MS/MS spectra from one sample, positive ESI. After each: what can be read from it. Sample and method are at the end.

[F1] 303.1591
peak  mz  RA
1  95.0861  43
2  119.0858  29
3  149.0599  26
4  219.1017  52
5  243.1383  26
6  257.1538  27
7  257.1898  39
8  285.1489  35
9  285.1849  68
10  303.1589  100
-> The ion is C18H23O4+. This scan alone may not settle the call. It comes off at 9.7 min.
Peak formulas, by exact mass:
303.1589: C18H23O4+ precursor
285.1489: C18H21O3+
257.1538: C17H21O2+
243.1383: C16H19O2+
219.1017: C13H15O3+
149.0599: C9H9O2+
119.0858: C9H11+
95.0861: C7H11+

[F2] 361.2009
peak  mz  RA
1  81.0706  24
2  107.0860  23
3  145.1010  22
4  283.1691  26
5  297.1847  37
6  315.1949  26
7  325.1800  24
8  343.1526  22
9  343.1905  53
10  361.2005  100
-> The ion is C21H29O5+. It comes off at 9.1 min.
Peak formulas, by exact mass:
361.2005: C21H29O5+ precursor
325.1800: C21H25O3+
107.0860: C8H11+
81.0706: C6H9+

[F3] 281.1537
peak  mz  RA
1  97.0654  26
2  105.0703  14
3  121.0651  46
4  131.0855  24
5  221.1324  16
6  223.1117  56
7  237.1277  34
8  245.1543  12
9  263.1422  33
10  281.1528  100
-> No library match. No formula scored well. Precursor loses C2H4O2 to 221.1324. Small ions: 131.0855 C10H11+, 121.0651 C8H9O+, 105.0703 C8H9+, 97.0654 C6H9O+. It comes off at 8.9 min.

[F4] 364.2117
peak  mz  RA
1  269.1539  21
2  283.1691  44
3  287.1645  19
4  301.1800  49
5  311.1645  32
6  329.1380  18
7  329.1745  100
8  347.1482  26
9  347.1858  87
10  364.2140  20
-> C20H30NO5+; most likely C20H26O5 as [M+NH4]+. No structure assigned. It comes off at 8.3 min.
Peak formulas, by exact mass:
364.2140: C20H30NO5+ precursor
347.1858: C20H27O5+
311.1645: C20H23O3+
301.1800: C19H25O3+
287.1645: C18H23O3+
269.1539: C18H21O2+

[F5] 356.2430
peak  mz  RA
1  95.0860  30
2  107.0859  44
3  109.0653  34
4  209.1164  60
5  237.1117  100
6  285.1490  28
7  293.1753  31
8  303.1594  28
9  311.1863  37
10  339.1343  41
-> Best ion formula, uncertain: C19H34NO5+. This scan alone may not settle the call. It comes off at 9.2 min.
Peak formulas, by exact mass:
311.1863: C17H27O5+
293.1753: C17H25O4+
109.0653: C7H9O+
107.0859: C8H11+
95.0860: C7H11+

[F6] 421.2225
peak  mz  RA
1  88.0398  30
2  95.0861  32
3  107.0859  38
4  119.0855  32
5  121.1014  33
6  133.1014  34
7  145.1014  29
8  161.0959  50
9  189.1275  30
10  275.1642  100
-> Best ion formula, uncertain: C23H33O7+. Another ion of the same compound would help confirm this. It comes off at 9.4 min.
Peak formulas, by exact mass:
275.1642: C17H23O3+
189.1275: C13H17O+
161.0959: C11H13O+
121.1014: C9H13+
119.0855: C9H11+
107.0859: C8H11+
95.0861: C7H11+

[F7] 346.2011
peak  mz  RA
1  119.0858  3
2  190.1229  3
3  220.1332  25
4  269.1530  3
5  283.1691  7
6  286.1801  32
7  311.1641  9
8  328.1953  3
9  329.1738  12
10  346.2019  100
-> The ion is C20H28NO4+. It comes off at 9.0 min.

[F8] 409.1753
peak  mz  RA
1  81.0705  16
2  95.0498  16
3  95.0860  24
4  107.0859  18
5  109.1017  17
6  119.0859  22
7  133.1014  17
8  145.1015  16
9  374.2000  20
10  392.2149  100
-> Best ion formula, uncertain: C21H31KNaO4+. Another ion of the same compound would help confirm this. It comes off at 9.6 min.
Peak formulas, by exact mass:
119.0859: C9H11+
109.1017: C8H13+
107.0859: C8H11+
95.0860: C7H11+
95.0498: C6H7O+
81.0705: C6H9+

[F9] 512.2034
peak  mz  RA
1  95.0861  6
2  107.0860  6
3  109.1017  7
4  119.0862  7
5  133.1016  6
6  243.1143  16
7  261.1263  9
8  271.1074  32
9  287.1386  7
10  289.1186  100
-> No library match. No formula scored well. Small ions: 119.0862 C9H11+, 109.1017 C8H13+, 107.0860 C8H11+, 95.0861 C7H11+. It comes off at 8.3 min.

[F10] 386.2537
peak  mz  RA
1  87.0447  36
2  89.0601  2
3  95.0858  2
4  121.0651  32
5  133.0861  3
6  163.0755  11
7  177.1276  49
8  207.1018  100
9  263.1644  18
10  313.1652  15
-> [M+NH4]+ of C20H32O6, probably Cc1cc(CCC(=O)OCCOCCOCCO)cc(C(C)(C)C)c1O. Likely class: Benzene and substituted derivatives. It comes off at 8.8 min.
Peak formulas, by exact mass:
313.1652: C16H25O6+ (piece *c1cc(CCC(=O)OCCOCCOCCO)cc(C)c1O)
207.1018: C12H15O3+
177.1276: C12H17O+ (piece *Cc1cc(C)c(O)c(C(C)(C)C)c1)
163.0755: C10H11O2+
121.0651: C8H9O+
87.0447: C4H7O2+
Ranked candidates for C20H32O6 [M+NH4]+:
Cc1cc(CCC(=O)OCCOCCOCCO)cc(C(C)(C)C)c1O (0.79)
none of these (0.21)

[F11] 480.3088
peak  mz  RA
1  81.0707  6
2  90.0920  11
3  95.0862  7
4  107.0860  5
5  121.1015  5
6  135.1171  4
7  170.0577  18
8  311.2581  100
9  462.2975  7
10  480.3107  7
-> C23H47NO7P+; most likely C23H46NO7P as [M+H]+. No structure assigned. It comes off at 9.9 min.

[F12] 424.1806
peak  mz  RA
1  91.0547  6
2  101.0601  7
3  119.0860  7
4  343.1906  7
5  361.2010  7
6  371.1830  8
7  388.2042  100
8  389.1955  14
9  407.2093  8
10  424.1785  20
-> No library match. No formula scored well. Small ions: 119.0860 C9H11+, 101.0601 C5H9O2+, 91.0547 C7H7+. It comes off at 8.3 min.

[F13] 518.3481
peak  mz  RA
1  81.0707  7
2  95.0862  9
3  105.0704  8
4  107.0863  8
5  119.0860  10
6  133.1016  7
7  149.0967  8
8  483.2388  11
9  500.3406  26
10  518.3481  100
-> Best ion formula, uncertain: C30H48NO6+. It comes off at 8.7 min.
Peak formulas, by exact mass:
518.3481: C30H48NO6+ precursor
149.0967: C10H13O+
119.0860: C9H11+
107.0863: C8H11+
105.0704: C8H9+
95.0862: C7H11+
81.0707: C6H9+

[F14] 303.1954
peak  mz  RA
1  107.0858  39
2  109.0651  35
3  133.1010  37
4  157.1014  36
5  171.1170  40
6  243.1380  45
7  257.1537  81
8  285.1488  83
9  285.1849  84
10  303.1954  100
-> The ion is C19H27O3+. It comes off at 8.9 min.
Peak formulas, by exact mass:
303.1954: C19H27O3+ precursor
257.1537: C17H21O2+
243.1380: C16H19O2+
171.1170: C13H15+
109.0651: C7H9O+
107.0858: C8H11+

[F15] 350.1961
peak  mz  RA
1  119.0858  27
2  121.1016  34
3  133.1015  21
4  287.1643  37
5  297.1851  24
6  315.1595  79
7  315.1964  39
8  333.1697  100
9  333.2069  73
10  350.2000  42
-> C19H28NO5+; most likely C19H24O5 as [M+NH4]+. No structure assigned. It comes off at 8.8 min.
Peak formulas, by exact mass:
350.2000: C19H28NO5+ precursor
315.1595: C19H23O4+
287.1643: C18H23O3+
121.1016: C9H13+
119.0858: C9H11+

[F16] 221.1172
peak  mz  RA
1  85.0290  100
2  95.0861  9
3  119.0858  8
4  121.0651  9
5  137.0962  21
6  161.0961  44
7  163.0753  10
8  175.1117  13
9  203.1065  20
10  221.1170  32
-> C13H17O3+; most likely C13H16O3 as [M+H]+. No structure assigned. It comes off at 9.1 min.
Peak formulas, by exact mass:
221.1170: C13H17O3+ precursor
203.1065: C13H15O2+
175.1117: C12H15O+
163.0753: C10H11O2+
161.0961: C11H13O+
137.0962: C9H13O+
121.0651: C8H9O+
119.0858: C9H11+
95.0861: C7H11+
85.0290: C4H5O2+

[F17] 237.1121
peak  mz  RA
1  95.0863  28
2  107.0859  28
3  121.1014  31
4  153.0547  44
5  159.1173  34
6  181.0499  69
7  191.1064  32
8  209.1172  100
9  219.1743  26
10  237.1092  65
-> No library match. No formula scored well. Precursor loses CO to 209.1172, CH2O2 to 191.1064, C4H8 to 181.0499. Small ions: 159.1173 C12H15+, 153.0547 C8H9O3+, 121.1014 C9H13+, 107.0859 C8H11+, 95.0863 C7H11+. It comes off at 10.1 min.

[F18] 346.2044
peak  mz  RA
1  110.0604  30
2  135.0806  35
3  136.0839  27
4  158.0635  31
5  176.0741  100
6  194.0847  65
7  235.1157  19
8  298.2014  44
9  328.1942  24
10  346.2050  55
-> Best ion formula, uncertain: C17H32NO4S+. This scan alone may not settle the call. It comes off at 8.1 min.
Peak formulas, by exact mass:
346.2050: C17H32NO4S+ precursor
298.2014: C16H28NO4+
235.1157: C14H19OS+
194.0847: C7H16NO3S+
176.0741: C7H14NO2S+
158.0635: C7H12NOS+
135.0806: C9H11O+
110.0604: C6H8NO+

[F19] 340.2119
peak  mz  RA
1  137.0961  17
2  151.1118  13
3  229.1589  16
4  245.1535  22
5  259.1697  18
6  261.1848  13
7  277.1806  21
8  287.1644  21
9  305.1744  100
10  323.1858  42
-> C18H30NO5+; most likely C18H26O5 as [M+NH4]+. No structure assigned. It comes off at 8.4 min.
Peak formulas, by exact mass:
323.1858: C18H27O5+
287.1644: C18H23O3+
277.1806: C17H25O3+
259.1697: C17H23O2+
229.1589: C16H21O+
151.1118: C10H15O+
137.0961: C9H13O+

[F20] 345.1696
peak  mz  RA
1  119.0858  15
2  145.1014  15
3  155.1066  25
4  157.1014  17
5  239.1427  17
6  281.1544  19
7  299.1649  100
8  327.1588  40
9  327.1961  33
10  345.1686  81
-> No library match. No formula scored well. Precursor loses CH2O2 to 299.1649, CH2O2 + H2O to 281.1544. Small ions: 119.0858 C9H11+. It comes off at 9.1 min.

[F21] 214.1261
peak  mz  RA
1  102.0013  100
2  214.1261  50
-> C11H20NOS+; most likely C11H19NOS as [M+H]+. No structure assigned. This scan alone may not settle the call. It comes off at 9.5 min.
Peak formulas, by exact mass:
214.1261: C11H20NOS+ precursor
102.0013: C3H4NOS+
Ranked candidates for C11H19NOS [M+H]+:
Octhilinone, CCCCCCCCn1sccc1=O (0.20)
none of these (0.80)

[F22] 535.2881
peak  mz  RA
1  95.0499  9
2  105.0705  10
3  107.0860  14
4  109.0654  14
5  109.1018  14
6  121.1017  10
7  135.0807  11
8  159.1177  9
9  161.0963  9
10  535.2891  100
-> C27H44NaO9+; most likely C27H44O9 as [M+Na]+. No structure assigned. Another ion of the same compound would help confirm this. It comes off at 9.9 min.
Peak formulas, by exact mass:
535.2891: C27H44NaO9+ precursor
161.0963: C11H13O+
159.1177: C12H15+
135.0807: C9H11O+
121.1017: C9H13+
109.1018: C8H13+
109.0654: C7H9O+
107.0860: C8H11+
105.0705: C8H9+
95.0499: C6H7O+

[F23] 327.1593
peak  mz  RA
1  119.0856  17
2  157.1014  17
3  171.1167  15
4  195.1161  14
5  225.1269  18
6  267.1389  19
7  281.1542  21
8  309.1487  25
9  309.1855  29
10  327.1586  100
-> The ion is C20H23O4+. It comes off at 9.7 min.
Peak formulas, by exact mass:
327.1586: C20H23O4+ precursor
309.1487: C20H21O3+
281.1542: C19H21O2+
267.1389: C18H19O2+
171.1167: C13H15+
119.0856: C9H11+

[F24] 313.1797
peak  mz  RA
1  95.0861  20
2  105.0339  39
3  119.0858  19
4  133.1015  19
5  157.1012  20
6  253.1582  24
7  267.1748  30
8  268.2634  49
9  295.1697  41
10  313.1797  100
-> The ion is C20H25O3+. It comes off at 9.8 min.
Peak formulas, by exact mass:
313.1797: C20H25O3+ precursor
295.1697: C20H23O2+
267.1748: C19H23O+
119.0858: C9H11+
105.0339: C7H5O+
95.0861: C7H11+

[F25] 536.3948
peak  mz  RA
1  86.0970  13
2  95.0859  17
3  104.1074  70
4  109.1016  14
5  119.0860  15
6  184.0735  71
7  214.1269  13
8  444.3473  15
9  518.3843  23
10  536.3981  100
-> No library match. No formula scored well. Small ions: 119.0860 C9H11+, 109.1016 C8H13+, 104.1074 C5H14NO+, 95.0859 C7H11+, 86.0970 C5H12N+. It comes off at 9.4 min.

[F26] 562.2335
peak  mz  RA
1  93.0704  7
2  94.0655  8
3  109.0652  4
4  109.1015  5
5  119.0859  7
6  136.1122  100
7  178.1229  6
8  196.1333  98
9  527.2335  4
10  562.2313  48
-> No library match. Tentative formulas, best first: C21H40NO16+, score 0.82; C34H32N3O5+, score 0.14. If C21H40NO16+: main product ions: 196.1333 C11H18NO2+, 178.1229 C11H16NO+, 136.1122 C9H14N+, 119.0859 C9H11+, 109.1015 C8H13+, 94.0655 C6H8N+, 93.0704 C7H9+. It comes off at 8.3 min.

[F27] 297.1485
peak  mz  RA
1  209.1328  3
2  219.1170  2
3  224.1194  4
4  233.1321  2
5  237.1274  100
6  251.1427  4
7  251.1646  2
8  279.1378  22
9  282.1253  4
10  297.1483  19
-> C19H21O3+; most likely C19H20O3 as [M+H]+. No structure assigned. It comes off at 8.1 min.
Peak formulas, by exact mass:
297.1483: C19H21O3+ precursor
237.1274: C17H17O+

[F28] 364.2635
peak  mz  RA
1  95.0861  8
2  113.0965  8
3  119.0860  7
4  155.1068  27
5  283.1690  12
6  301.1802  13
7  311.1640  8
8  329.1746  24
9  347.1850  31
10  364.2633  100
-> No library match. No formula scored well. Small ions: 155.1068 C9H15O2+, 119.0860 C9H11+, 113.0965 C7H13O+, 95.0861 C7H11+. It comes off at 9.1 min.

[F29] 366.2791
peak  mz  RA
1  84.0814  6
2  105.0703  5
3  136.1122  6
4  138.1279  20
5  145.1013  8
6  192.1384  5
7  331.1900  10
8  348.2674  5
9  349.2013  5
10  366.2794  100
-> C25H36NO+; most likely C25H35NO as [M+H]+. No structure assigned. This scan alone may not settle the call. It comes off at 9.2 min.
Peak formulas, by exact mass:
366.2794: C25H36NO+ precursor
192.1384: C12H18NO+
138.1279: C9H16N+
136.1122: C9H14N+
105.0703: C8H9+
84.0814: C5H10N+

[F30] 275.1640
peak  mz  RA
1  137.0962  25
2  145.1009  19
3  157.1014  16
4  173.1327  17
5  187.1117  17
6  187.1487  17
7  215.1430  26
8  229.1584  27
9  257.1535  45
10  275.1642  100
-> The ion is C17H23O3+. It comes off at 9.1 min.
Peak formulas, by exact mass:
275.1642: C17H23O3+ precursor
215.1430: C15H19O+
187.1487: C14H19+
187.1117: C13H15O+
173.1327: C13H17+
137.0962: C9H13O+

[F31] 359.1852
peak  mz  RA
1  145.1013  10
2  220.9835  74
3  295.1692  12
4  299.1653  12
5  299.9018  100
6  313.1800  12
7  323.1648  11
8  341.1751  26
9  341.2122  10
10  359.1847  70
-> The ion is C21H27O5+. This scan alone may not settle the call. Some main peaks are unassigned, so the spectrum may be mixed. It comes off at 8.2 min.

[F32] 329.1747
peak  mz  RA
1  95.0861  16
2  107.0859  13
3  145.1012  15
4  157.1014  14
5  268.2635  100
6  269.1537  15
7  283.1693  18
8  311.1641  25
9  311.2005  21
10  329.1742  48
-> The ion is C20H25O4+. It comes off at 10.0 min.

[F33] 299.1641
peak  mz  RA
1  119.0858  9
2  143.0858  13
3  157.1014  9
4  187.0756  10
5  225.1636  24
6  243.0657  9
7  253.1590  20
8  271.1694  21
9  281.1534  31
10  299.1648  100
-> The ion is C19H23O3+. It comes off at 8.3 min.
Peak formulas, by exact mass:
299.1648: C19H23O3+ precursor
271.1694: C18H23O2+
253.1590: C18H21O+
225.1636: C17H21+
187.0756: C12H11O2+
143.0858: C11H11+
119.0858: C9H11+

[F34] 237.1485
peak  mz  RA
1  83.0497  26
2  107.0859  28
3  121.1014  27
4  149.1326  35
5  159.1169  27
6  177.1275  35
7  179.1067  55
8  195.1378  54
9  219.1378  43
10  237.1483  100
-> C14H21O3+; most likely C14H20O3 as [M+H]+. No structure assigned. It comes off at 8.3 min.
Peak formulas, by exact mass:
237.1483: C14H21O3+ precursor
219.1378: C14H19O2+
195.1378: C12H19O2+
179.1067: C11H15O2+
177.1275: C12H17O+
159.1169: C12H15+
149.1326: C11H17+
121.1014: C9H13+
107.0859: C8H11+
83.0497: C5H7O+

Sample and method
Source given for the study: environmental samples
Mass spectrometer: Q Exactive
Preparation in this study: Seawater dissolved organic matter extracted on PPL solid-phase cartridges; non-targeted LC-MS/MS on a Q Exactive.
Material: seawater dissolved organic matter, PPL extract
Extract: PPL solid-phase extraction
Setting: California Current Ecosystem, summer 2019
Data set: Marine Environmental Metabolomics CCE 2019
